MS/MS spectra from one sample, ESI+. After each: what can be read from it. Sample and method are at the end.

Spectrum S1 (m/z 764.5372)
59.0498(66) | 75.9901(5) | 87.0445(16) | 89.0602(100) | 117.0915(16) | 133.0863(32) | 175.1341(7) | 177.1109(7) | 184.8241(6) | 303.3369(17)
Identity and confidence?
Tentative composition C36H78NO15+. Confidence 0.65. Retention 3.6 min.
Chance of each structure for C36H74O15 [M+NH4]+: CCCCCCCCOCCOCCOCCOCCOCCOCCOCCOCCOCCOCCOCCOCCOCCOCCO: 0.30; other: 0.70
Peak formulas, by exact mass: 175.1341 C9H19O3+; 133.0863 C6H13O3+; 117.0915 C6H13O2+; 89.0602 C4H9O2+; 87.0445 C4H7O2+; 59.0498 C3H7O+

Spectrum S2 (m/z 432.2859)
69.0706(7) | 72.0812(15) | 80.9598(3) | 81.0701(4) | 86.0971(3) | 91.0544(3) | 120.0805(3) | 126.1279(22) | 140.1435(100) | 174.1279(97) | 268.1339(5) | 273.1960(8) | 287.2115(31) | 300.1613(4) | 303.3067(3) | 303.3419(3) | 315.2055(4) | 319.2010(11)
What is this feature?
Tentative composition C24H38N3O4+. Confidence 0.75. Retention 3.7 min.
Peak formulas, by exact mass: 273.1960 C17H25N2O+; 174.1279 C12H16N+; 140.1435 C9H18N+; 126.1279 C8H16N+; 72.0812 C4H10N+; 69.0706 C5H9+

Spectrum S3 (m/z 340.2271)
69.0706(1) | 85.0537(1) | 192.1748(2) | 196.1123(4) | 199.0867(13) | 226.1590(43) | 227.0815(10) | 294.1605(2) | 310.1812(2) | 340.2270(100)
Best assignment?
Tentative composition C22H30NO2+. Confidence 0.62. Retention 3.7 min.
Chance of each structure for C22H29NO2 [M+H]+: CC(C)(C)c1ccc(CCCNC(Cc2ccccc2)C(=O)O)cc1: 0.19; other: 0.81
Peak formulas, by exact mass: 340.2270 C22H30NO2+ precursor; 310.1812 C20H24NO2+; 226.1590 C16H20N+; 196.1123 C14H14N+; 192.1748 C13H22N+

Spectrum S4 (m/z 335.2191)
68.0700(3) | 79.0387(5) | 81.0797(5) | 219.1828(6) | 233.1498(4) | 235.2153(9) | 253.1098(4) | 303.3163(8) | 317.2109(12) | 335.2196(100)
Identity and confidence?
Tentative composition C18H32NaO4+. A better scan would help confirm this. Retention 3.7 min.

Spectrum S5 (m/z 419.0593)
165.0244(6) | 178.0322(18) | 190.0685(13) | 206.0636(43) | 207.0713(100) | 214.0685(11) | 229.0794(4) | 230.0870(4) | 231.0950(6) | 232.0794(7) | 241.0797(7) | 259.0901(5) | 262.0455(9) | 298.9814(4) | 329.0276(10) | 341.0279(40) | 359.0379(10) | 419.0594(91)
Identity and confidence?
Candidate ion formulas, none certain: C17H21Cl2N2O4S+ (92% of fragment height). Retention 3.7 min.

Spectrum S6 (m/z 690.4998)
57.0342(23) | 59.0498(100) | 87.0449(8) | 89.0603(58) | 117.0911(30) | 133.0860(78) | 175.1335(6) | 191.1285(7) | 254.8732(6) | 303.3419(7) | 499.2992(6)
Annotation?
Tentative composition C33H72NO13+. Confidence 0.62. Retention 3.8 min.
Peak formulas, by exact mass: 191.1285 C9H19O4+; 175.1335 C9H19O3+; 133.0860 C6H13O3+; 117.0911 C6H13O2+; 89.0603 C4H9O2+; 87.0449 C4H7O2+; 59.0498 C3H7O+; 57.0342 C3H5O+

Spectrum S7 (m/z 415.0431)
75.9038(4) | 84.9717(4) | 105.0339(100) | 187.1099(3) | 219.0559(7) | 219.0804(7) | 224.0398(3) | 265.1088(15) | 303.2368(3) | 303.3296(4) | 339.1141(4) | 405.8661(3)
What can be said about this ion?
Candidate ion formulas, none certain: C15H20BrN4O3S+ (61% of fragment height). Retention 3.9 min.

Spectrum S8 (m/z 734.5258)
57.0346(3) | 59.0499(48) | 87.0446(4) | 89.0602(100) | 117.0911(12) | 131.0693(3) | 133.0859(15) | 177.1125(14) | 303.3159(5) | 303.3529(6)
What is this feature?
C35H76NO14+; most likely C35H72O14 as [M+NH4]+. No structure assigned. Confidence 0.73. Retention 3.9 min.
Chance of each structure for C35H72O14 [M+NH4]+: CC(CO)OCC(C)OCC(C)OCC(C)OCC(C)OCC(C)OCC(C)OCC(C)OCC(C)OCCOCCOCCOCCO (in silico): 0.14; CCCCCCCCCOCCOCCOCCOCCOCCOCCOCCOCCOCCOCCOCCOCCOCCO: 0.05; other: 0.81
Peak formulas, by exact mass: 177.1125 C8H17O4+; 133.0859 C6H13O3+; 117.0911 C6H13O2+; 89.0602 C4H9O2+; 59.0499 C3H7O+

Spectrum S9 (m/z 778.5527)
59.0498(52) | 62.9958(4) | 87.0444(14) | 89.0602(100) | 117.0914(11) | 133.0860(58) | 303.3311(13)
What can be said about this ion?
Small ions: 133.0860 C6H13O3+, 117.0914 C6H13O2+, 89.0602 C4H9O2+, 87.0444 C4H7O2+. Commonly read as 133.0860 (polyethylene glycol unit), 89.0602 (polyethylene glycol unit), though other structures fit. Retention 3.9 min.

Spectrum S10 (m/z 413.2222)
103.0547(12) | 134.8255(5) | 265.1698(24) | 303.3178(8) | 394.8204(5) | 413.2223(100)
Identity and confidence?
C27H29N2O2+; most likely C27H28N2O2 as [M+H]+. No structure assigned. Confidence 0.76. Retention 3.9 min.
Chance of each structure for C27H28N2O2 [M+H]+: Cc1ccc(-n2c(C)cc3c2CC(C)(C)CC3=NOC(=O)C=Cc2ccccc2)cc1: 0.18; other: 0.82
Peak formulas, by exact mass: 413.2223 C27H29N2O2+ precursor; 265.1698 C18H21N2+; 103.0547 C8H7+

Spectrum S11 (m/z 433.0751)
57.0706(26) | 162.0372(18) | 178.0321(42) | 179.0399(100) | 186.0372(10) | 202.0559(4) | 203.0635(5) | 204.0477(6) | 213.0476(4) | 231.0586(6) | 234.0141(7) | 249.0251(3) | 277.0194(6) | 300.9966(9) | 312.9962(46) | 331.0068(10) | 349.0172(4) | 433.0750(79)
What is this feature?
Tentative composition C18H23Cl2N2O4S+. Confidence 0.58. Retention 4.0 min.
Peak formulas, by exact mass: 433.0750 C18H23Cl2N2O4S+ precursor; 300.9966 C12H11Cl2N2OS+; 277.0194 C15H11Cl2O+; 234.0141 C12H9ClNS+; 213.0476 C14H10Cl+; 204.0477 C11H10NOS+; 186.0372 C11H8NS+; 178.0321 C9H8NOS+; 162.0372 C9H8NS+; 57.0706 C4H9+

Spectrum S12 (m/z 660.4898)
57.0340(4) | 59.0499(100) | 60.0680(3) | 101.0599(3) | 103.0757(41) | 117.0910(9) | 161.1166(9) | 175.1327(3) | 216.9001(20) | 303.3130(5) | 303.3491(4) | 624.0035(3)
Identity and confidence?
C32H70NO12+; most likely C32H66O12 as [M+NH4]+. No structure assigned. Class: Organooxygen compounds. Confidence 0.84. Retention 4.1 min.
Peak formulas, by exact mass: 117.0910 C6H13O2+; 103.0757 C5H11O2+; 59.0499 C3H7O+; 57.0340 C3H5O+

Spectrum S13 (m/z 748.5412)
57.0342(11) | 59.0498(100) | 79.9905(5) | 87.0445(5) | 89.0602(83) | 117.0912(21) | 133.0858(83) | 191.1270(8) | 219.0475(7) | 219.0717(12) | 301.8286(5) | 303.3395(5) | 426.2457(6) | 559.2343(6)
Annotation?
C36H78NO14+; most likely C36H74O14 as [M+NH4]+. No structure assigned. Confidence 0.79. Retention 4.1 min.
Chance of each structure for C36H74O14 [M+NH4]+: CC(CO)OCC(C)OCC(C)OCC(C)OCC(C)OCC(C)OCC(C)OCC(C)OCC(C)OCC(C)OCCOCCOCCO (in silico): 0.14; OCCCOCCCOCCCOCCCOCC(COCCCOCCCOCCCOCCCO)OCCCOCCCOCCCO: 0.03; other: 0.83
Peak formulas, by exact mass: 133.0858 C6H13O3+; 117.0912 C6H13O2+; 89.0602 C4H9O2+; 87.0445 C4H7O2+; 59.0498 C3H7O+; 57.0342 C3H5O+

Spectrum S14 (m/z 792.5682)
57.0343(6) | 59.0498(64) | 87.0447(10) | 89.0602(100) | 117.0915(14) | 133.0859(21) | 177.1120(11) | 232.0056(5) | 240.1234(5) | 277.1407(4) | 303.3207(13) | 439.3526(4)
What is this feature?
Small ions: 133.0859 C6H13O3+, 117.0915 C6H13O2+, 89.0602 C4H9O2+, 87.0447 C4H7O2+. Commonly read as 133.0859 (polyethylene glycol unit), 89.0602 (polyethylene glycol unit), though other structures fit. Retention 4.1 min.

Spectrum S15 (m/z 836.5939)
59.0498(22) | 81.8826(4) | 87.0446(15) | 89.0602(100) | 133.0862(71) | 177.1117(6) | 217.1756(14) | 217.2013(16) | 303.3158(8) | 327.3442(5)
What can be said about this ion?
Tentative composition C40H86NO16+. Confidence 0.62. Retention 4.2 min.
Chance of each structure for C40H82O16 [M+NH4]+: CCCCCCCCCCOCCOCCOCCOCCOCCOCCOCCOCCOCCOCCOCCOCCOCCOCCOCCO: 0.39; other: 0.61
Peak formulas, by exact mass: 177.1117 C8H17O4+; 133.0862 C6H13O3+; 89.0602 C4H9O2+; 87.0446 C4H7O2+; 59.0498 C3H7O+

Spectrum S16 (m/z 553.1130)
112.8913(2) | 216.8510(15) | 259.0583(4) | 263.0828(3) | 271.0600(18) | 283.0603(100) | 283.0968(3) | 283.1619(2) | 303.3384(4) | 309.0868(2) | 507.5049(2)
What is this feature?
C31H21O10+; most likely C31H20O10 as [M+H]+. No structure assigned. A better scan would help confirm this. Confidence 0.71. Retention 4.2 min.
Peak formulas, by exact mass: 283.0603 C16H11O5+; 271.0600 C15H11O5+

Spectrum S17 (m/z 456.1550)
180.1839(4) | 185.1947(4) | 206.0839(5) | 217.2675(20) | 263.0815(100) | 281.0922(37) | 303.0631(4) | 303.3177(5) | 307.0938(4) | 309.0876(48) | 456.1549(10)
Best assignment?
C26H22N3O5+; most likely C26H21N3O5 as [M+H]+. No structure assigned. Confidence 0.88. Retention 4.2 min.
Chance of each structure for C26H21N3O5 [M+H]+: O=C(NC(Cc1ccccc1)C(=O)O)c1cc2c([nH]c3ccccc32)c(-c2ccc(CO)o2)n1 (in silico): 0.21; other: 0.79
Peak formulas, by exact mass: 456.1549 C26H22N3O5+ precursor; 309.0876 C17H13N2O4+; 281.0922 C16H13N2O3+; 263.0815 C16H11N2O2+

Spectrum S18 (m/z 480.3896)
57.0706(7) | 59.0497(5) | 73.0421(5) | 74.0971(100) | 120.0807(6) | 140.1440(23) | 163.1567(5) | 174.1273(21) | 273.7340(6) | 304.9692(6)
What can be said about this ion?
Candidate ion formulas, none certain: C25H54NO7+ (54% of fragment height). Under C25H54NO7+: assigned ions: 174.1273 C12H16N+, 59.0497 C3H7O+, 57.0706 C4H9+. Retention 4.2 min.

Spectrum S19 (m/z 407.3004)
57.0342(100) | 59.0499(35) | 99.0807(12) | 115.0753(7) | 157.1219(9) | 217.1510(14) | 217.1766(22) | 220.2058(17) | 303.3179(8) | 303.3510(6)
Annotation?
[M+H]+ of C21H42O7; a weak lead is C=CCOCC(C)OCC(C)OCC(C)OCC(C)OCC(C)OCC(C)O or something close to it. Class: Organooxygen compounds. Confidence 0.50. Retention 4.2 min.
Chance of each structure: C=CCOCC(C)OCC(C)OCC(C)OCC(C)OCC(C)OCC(C)O as [M+H]+: 0.42; PPG (7), CC(O)COC(C)COC(C)COC(C)COC(C)COC(C)COC(C)CO as [M+H-H2O]+: 0.09; other: 0.49
Peak formulas, by exact mass: 157.1219 C9H17O2+; 115.0753 C6H11O2+; 99.0807 C6H11O+; 59.0499 C3H7O+; 57.0342 C3H5O+

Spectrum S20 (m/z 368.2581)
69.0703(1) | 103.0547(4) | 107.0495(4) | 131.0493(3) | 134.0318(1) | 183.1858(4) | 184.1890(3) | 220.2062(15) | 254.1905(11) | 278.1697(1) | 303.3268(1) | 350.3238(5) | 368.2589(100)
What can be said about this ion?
Tentative composition C24H34NO2+. Confidence 0.89. Retention 4.3 min.
Peak formulas, by exact mass: 368.2589 C24H34NO2+ precursor; 254.1905 C18H24N+; 220.2062 C15H26N+; 131.0493 C9H7O+; 107.0495 C7H7O+; 103.0547 C8H7+; 69.0703 C5H9+

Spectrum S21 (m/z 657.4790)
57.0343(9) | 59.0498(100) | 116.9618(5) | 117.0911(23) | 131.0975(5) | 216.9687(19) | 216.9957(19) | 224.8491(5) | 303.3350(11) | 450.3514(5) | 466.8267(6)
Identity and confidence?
[M+H]+ of C33H68O12, probably PPG (11), CC(O)COC(C)COC(C)COC(C)COC(C)COC(C)COC(C)COC(C)COC(C)COC(C)COC(C)CO. Class: Organooxygen compounds. A better scan would help confirm this. Confidence 0.90. Retention 4.3 min.
Chance of each structure for C33H68O12 [M+H]+: PPG (11), CC(O)COC(C)COC(C)COC(C)COC(C)COC(C)COC(C)COC(C)COC(C)COC(C)COC(C)CO: 0.90; other: 0.10
Peak formulas, by exact mass: 117.0911 C6H13O2+; 59.0498 C3H7O+; 57.0343 C3H5O+

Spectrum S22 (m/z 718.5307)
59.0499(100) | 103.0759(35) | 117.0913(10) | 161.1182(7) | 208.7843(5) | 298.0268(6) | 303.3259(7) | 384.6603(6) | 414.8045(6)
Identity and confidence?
C35H76NO13+; most likely C35H72O13 as [M+NH4]+. No structure assigned. Class: Organooxygen compounds. Confidence 0.75. Retention 4.4 min.
Peak formulas, by exact mass: 161.1182 C8H17O3+; 117.0913 C6H13O2+; 103.0759 C5H11O2+; 59.0499 C3H7O+

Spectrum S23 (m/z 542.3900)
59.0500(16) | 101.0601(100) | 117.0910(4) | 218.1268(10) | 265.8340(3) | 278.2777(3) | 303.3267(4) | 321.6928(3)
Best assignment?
C26H56NO10+; most likely C26H52O10 as [M+NH4]+. No structure assigned. Class: Carboxylic acids and derivatives. Confidence 0.82. Retention 4.4 min.
Chance of each structure for C26H52O10 [M+NH4]+: CC(=O)OCC(C)OCC(C)OCC(C)OCC(C)OCC(C)OCC(C)OCC(C)OCC(C)O (in silico): 0.15; CC(=O)OCCCOCCCOCCCOCCCOCCCOCCCOCCCOCCCO: 0.09; CC(=O)OC(C)COC(C)COC(C)COC(C)COC(C)COC(C)COC(C)COC(C)CO (in silico): 0.03; other: 0.73
Peak formulas, by exact mass: 101.0601 C5H9O2+; 59.0500 C3H7O+

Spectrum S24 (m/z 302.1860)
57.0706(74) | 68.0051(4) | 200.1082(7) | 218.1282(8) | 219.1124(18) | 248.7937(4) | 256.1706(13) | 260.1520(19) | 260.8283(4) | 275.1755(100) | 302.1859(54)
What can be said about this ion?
C17H24N3O2+; most likely C17H23N3O2 as [M+H]+. No structure assigned. Confidence 0.88. Retention 4.4 min.
Peak formulas, by exact mass: 302.1859 C17H24N3O2+ precursor; 275.1755 C16H23N2O2+; 260.1520 C15H20N2O2+•; 200.1082 C13H14NO+; 57.0706 C4H9+

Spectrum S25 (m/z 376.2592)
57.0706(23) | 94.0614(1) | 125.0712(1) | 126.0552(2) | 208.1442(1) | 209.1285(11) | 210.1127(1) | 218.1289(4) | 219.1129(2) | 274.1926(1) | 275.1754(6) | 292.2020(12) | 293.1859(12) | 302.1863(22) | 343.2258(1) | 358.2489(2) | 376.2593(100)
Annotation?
[M+H]+ of C21H33N3O3, probably CC(C)(C)C(=O)Nc1cc(NC(=O)C(C)(C)C)cc(NC(=O)C(C)(C)C)c1. Class: Benzene and substituted derivatives. Confidence 0.75. Retention 4.4 min.
Chance of each structure for C21H33N3O3 [M+H]+: CC(C)(C)C(=O)Nc1cc(NC(=O)C(C)(C)C)cc(NC(=O)C(C)(C)C)c1: 0.75; other: 0.25
Peak formulas, by exact mass: 376.2593 C21H34N3O3+ precursor; 358.2489 C21H32N3O2+; 302.1863 C17H24N3O2+; 293.1859 C16H25N2O3+; 292.2020 C16H26N3O2+ (piece *Nc1cc(NC(=O)C(C)(C)C)cc(NC(=O)C(C)(C)C)c1); 275.1754 C16H23N2O2+ (piece *c1cc(NC(=O)C(C)(C)C)cc(NC(=O)C(C)(C)C)c1); 219.1129 C12H15N2O2+; 218.1289 C12H16N3O+; 210.1127 C11H16NO3+; 209.1285 C11H17N2O2+; 208.1442 C11H18N3O+; 126.0552 C6H8NO2+; 125.0712 C6H9N2O+; 57.0706 C4H9+ (piece *C(C)(C)C)

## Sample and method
Study organism: Staphylococcus
Instrument: Q Exactive HF
Preparation in this study: Butanol extraction of culture supernatant; LC-MS/MS on Q Exactive HF.
Study: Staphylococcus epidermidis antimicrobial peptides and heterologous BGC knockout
